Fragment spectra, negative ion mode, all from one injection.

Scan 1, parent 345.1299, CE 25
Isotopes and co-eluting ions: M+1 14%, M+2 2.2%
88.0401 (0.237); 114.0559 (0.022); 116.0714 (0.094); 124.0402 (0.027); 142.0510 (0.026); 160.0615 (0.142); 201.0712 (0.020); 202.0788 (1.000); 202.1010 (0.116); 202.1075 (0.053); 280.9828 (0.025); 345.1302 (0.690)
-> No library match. No formula scored well. Eluted at 740 s.

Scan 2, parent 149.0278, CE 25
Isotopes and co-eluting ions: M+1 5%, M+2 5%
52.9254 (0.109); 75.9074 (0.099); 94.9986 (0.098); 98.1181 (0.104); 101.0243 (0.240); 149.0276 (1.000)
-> C5H9O3S-; most likely C5H10O3S as [M-H]-. No structure assigned. Eluted at 745 s.

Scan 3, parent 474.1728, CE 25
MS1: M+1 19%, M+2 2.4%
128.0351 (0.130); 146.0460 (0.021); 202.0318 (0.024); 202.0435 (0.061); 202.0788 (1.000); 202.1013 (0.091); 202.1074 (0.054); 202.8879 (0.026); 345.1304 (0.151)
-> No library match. No formula scored well. Neutral losses: C5H7NO3 to 345.1304. Eluted at 734 s.

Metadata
Sample origin: Homo sapiens
MS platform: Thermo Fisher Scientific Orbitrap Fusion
Extract: methanol
Clinical group: maternal vitamin D sufficient (25-D >45 ng/mL)
Material: infant stool
Sample: sample source: Infant Stool MS Ionization; vitamin d status: High; chromatography: Reversed phase; Phenomenex Luna C18 (100 mm x 1 mm, 3-micron, 100 angstrom Pore)
Data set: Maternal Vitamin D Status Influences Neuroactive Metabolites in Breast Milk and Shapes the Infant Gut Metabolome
